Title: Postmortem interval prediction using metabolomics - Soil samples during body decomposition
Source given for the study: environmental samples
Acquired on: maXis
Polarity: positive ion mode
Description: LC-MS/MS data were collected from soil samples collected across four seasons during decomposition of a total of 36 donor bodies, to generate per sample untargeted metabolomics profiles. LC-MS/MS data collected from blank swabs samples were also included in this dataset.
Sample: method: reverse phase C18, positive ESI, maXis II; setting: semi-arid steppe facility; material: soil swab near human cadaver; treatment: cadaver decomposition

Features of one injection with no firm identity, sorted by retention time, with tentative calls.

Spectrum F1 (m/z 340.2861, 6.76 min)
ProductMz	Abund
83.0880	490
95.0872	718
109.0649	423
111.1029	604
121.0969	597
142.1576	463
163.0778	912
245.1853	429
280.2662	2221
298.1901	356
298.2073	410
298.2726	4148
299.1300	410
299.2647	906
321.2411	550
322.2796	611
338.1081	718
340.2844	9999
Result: Losses from the precursor: C2H4O2 to 280.2662. Tentative composition C20H38NO3+. Estimated probability 0.78.

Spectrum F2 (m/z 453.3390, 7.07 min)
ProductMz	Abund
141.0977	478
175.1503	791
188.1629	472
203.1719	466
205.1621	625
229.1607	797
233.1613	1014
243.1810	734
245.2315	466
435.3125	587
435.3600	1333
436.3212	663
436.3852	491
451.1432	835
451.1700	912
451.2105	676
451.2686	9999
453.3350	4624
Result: Tentative composition C30H45O3+. This ion alone may not settle the call. Some main peaks are unassigned, so the spectrum may be mixed.

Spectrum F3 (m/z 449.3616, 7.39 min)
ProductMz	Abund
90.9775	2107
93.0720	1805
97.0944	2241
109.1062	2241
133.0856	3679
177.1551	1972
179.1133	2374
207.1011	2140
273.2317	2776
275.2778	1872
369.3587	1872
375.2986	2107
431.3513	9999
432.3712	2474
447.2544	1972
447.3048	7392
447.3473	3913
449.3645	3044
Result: Losses from the precursor: H2O to 431.3513. Fragment formulas: 431.3513 C28H47O3+, 207.1011 C12H15O3+. Tentative composition C28H49O4+. Some main peaks are unassigned, so the spectrum may be mixed.

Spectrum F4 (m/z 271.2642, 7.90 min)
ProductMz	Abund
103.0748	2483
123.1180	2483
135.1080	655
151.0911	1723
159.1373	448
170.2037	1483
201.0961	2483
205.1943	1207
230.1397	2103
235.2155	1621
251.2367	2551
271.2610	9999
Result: Ranked ion formulas (unconfirmed): C17H35O2+ (score 0.23, explains 55%). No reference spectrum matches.

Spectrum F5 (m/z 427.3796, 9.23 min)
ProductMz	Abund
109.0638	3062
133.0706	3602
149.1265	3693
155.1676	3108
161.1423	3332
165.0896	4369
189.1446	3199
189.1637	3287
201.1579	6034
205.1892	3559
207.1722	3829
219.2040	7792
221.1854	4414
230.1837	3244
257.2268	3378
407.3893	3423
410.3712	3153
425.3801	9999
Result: By mass alone: 149.1265 C6H17N2O2+. No confident formula. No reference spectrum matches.

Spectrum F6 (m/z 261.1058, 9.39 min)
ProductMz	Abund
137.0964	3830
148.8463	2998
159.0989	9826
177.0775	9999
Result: Tentative composition C13H18NaO4+. This ion alone may not settle the call.

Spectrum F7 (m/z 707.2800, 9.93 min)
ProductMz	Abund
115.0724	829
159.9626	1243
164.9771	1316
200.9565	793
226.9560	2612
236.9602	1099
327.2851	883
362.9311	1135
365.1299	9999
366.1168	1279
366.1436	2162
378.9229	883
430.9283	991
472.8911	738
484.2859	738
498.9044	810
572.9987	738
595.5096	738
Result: Tentatively Di(propylene glycol) dibenzoate, CC(COCC(C)OC(=O)c1ccccc1)OC(=O)c1ccccc1 or a related isomer (C20H22O5, [2M+Na]+). This ion alone may not settle the call. Estimated probability 0.56.
